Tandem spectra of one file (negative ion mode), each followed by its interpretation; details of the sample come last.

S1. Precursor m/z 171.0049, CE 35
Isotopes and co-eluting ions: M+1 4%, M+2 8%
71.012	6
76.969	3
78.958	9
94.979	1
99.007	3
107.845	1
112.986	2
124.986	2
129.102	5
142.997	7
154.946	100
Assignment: Composition C3H8O6P-; not identified further. A better scan would help confirm this. Some main peaks are unassigned, so the spectrum may be mixed. tR 7.7 min.

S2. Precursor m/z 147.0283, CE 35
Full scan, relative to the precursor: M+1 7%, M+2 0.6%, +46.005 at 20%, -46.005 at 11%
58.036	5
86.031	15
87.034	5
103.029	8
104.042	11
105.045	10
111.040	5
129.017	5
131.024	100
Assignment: Ion formula probably C5H7O5-. A better scan would help confirm this. Some main peaks are unassigned, so the spectrum may be mixed. tR 8.1 min.

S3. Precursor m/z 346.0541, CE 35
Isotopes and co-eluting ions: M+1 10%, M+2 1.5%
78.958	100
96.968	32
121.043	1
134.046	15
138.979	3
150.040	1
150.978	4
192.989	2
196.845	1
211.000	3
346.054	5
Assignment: Ion formula probably C10H13N5O7P-. A better scan would help confirm this. Some main peaks are unassigned, so the spectrum may be mixed. tR 8.2 min.

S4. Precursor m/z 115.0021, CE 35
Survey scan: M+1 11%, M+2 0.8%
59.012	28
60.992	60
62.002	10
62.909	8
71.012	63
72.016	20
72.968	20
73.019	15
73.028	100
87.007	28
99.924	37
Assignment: Losses from the precursor: CO to 87.007, CO2 to 71.012. tR 8.8 min.

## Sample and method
Source: Mus musculus
Instrument: Thermo Q Exactive Orbitrap
Preparation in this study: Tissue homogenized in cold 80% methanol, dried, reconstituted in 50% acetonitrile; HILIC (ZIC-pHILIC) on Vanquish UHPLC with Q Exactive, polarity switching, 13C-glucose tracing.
This injection: material: placenta; method: HILIC, polarity switching, 13C-glucose tracing; genotype: Akita (diabetic dam); chromatography: HILIC; SeQuant ZIC-HILIC (150 x 2.1mm,5um)
Data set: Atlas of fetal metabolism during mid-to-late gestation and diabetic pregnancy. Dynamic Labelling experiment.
